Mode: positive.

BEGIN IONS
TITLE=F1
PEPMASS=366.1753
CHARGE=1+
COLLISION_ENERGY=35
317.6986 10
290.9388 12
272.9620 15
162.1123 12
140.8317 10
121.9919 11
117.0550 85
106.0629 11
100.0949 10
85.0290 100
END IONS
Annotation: Tentative formulas, best first: C15H28NO9+, score 0.32. Low-mass fragments fit 117.0550 C5H9O3+, 85.0290 C4H5O2+. Elutes at 9.1 min.

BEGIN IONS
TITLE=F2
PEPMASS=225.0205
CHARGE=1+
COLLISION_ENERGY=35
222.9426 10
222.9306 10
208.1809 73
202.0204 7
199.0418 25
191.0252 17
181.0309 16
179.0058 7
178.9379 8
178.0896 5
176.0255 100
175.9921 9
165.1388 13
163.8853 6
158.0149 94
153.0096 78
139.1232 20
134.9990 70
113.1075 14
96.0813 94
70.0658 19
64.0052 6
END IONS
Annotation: Losses from the precursor: CO2 to 181.0309. Elutes at 9.1 min.

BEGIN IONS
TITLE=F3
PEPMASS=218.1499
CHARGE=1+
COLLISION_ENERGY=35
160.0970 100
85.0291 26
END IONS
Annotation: Tentative formulas, best first: C9H20N3O3+, score 0.81. Under C9H20N3O3+: fragments: 160.0970 C7H14NO3+, 85.0291 C4H5O2+. Elutes at 9.1 min.

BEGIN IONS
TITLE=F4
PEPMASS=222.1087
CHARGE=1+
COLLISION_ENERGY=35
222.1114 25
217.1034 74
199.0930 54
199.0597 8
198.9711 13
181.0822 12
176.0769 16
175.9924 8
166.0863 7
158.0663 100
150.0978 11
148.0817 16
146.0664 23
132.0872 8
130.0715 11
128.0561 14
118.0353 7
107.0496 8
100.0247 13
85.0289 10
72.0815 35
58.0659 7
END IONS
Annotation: Low-mass fragments fit 85.0289 C4H5O2+. Elutes at 9.1 min.

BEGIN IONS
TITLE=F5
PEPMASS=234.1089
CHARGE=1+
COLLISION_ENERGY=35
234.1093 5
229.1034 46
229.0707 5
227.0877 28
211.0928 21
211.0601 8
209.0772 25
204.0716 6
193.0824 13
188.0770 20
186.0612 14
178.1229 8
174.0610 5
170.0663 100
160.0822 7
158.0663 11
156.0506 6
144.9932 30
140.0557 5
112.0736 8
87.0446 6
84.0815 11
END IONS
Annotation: Low-mass fragments fit 87.0446 C4H7O2+, 84.0815 C5H10N+. Elutes at 9.1 min.

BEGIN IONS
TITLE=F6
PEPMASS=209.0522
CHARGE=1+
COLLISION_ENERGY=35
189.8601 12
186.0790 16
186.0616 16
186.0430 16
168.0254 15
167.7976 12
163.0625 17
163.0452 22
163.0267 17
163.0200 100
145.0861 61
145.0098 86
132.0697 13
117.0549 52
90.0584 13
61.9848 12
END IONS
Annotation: Low-mass fragments fit 117.0549 C5H9O3+. Elutes at 9.4 min.

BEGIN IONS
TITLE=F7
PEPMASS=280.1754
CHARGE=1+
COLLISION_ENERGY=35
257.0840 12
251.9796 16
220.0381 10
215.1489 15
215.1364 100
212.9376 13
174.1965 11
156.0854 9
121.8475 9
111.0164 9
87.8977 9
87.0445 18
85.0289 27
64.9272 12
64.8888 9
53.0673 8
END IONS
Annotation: Low-mass fragments fit 87.0445 C4H7O2+. Elutes at 9.4 min.

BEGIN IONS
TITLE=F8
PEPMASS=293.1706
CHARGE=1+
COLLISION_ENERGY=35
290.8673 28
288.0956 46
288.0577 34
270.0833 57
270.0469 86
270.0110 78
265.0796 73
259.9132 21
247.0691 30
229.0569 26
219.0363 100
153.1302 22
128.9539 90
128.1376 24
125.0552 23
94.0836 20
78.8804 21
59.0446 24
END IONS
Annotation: Ion formula probably C12H25N2O6+. Another ion of the same compound would help confirm this. Some main peaks are unassigned, so the spectrum may be mixed. Elutes at 9.4 min.

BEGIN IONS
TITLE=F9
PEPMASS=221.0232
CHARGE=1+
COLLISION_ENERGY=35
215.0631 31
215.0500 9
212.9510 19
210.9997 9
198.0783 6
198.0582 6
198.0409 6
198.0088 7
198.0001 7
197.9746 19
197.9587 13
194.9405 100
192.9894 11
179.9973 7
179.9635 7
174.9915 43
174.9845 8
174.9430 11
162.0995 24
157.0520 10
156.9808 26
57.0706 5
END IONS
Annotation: Reads as inorganic or metal-containing ion. Elutes at 9.5 min.

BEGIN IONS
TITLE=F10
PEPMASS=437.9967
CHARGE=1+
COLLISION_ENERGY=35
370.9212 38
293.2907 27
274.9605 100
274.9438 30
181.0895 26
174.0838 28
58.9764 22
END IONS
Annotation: Reads as inorganic or metal-containing ion. Elutes at 9.5 min.

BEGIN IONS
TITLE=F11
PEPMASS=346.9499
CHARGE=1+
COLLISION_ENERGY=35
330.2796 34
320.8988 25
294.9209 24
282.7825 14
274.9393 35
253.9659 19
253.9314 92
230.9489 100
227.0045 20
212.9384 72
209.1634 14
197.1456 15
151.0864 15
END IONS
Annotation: Reads as inorganic or metal-containing ion. Elutes at 9.5 min.

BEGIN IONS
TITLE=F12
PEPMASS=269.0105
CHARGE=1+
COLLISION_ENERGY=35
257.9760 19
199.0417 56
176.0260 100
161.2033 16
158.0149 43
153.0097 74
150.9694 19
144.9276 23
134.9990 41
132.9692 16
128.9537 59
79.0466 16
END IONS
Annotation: Reads as metal adduct ion. Elutes at 9.6 min.

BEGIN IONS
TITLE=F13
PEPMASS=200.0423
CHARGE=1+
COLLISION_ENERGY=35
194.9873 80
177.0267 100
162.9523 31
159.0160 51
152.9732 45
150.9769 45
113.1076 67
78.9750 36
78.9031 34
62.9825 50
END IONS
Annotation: Reads as inorganic or metal-containing ion. The spectrum may be mixed. Elutes at 9.6 min.

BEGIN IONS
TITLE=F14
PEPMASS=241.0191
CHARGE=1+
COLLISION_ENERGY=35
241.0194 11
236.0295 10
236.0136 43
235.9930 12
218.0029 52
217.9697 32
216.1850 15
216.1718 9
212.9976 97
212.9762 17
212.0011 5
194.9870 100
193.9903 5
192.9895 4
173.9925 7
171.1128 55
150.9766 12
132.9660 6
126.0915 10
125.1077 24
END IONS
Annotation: Unknown. The spectrum may be mixed. Elutes at 9.7 min.

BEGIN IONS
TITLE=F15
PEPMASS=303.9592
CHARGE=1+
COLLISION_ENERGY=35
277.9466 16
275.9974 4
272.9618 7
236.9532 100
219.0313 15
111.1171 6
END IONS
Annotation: Reads as inorganic or metal-containing ion. Elutes at 9.7 min.

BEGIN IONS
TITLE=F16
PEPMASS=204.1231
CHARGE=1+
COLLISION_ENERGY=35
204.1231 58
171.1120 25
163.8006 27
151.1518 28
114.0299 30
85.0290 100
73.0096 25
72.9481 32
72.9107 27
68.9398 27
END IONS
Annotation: Ion formula probably C9H18NO4+. Some main peaks are unassigned, so the spectrum may be mixed. Elutes at 9.8 min.

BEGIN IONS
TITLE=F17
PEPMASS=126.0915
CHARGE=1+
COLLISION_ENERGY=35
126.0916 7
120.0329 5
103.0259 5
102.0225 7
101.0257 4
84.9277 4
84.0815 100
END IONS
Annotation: Ion formula probably C7H12NO+. Elutes at 9.8 min.
Annotated peaks: 126.0916 C7H12NO+ precursor; 84.0815 C5H10N+ (loss of C2H2O)

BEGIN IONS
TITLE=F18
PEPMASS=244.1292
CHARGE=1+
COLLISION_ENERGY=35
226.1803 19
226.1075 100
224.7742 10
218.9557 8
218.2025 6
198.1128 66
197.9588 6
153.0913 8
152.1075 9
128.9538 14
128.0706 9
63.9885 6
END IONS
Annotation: Low-mass fragments fit 128.0706 C6H10NO2+. Elutes at 9.8 min.

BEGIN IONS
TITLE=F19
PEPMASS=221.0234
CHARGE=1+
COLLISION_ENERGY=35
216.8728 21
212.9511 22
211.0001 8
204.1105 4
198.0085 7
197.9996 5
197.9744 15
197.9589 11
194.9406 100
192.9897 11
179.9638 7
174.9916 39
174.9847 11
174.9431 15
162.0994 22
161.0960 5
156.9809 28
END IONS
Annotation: Reads as inorganic or metal-containing ion. Elutes at 9.8 min.

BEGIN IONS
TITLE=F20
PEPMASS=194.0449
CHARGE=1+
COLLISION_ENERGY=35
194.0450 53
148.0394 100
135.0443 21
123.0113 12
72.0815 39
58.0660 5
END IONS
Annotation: Tentatively Dopachrome, O=C1C=C2CC(C(=O)O)NC2=CC1=O (C9H7NO4, [M+H]+). The spectrum may be mixed. Elutes at 9.9 min.
Structure candidates for C9H7NO4 [M+H]+, most likely first: Dopachrome, O=C1C=C2CC(C(=O)O)NC2=CC1=O, p=0.69; not listed, p=0.31
Annotated peaks: 194.0450 C9H8NO4+ precursor; 148.0394 C8H6NO2+ (loss of CH2O2); 135.0443 C8H7O2+ (loss of CHNO2)

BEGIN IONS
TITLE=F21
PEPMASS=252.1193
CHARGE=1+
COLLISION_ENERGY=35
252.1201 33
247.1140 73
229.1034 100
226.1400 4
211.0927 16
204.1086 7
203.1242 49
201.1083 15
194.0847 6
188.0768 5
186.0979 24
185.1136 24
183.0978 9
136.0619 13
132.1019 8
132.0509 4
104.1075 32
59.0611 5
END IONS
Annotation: Low-mass fragments fit 136.0619 C5H6N5+, 132.1019 C6H14NO2+, 104.1075 C5H14NO+. Elutes at 9.9 min.

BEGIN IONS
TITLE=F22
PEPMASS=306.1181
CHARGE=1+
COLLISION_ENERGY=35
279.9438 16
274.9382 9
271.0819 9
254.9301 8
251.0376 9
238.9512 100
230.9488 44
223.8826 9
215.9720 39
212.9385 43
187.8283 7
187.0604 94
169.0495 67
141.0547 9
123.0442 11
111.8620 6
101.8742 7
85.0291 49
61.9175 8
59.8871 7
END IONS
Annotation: Low-mass fragments fit 141.0547 C7H9O3+, 123.0442 C7H7O2+, 85.0291 C4H5O2+. Elutes at 10.0 min.

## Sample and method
Mass spectrometer: Q Exactive
This injection: material: standard mix of compounds in water; run type: standard; method: HILIC positive mode DDA; chromatography: HILIC; SeQuant ZIC- pHILIC (150 x 2.1mm,5um); sample source: Standards
Study: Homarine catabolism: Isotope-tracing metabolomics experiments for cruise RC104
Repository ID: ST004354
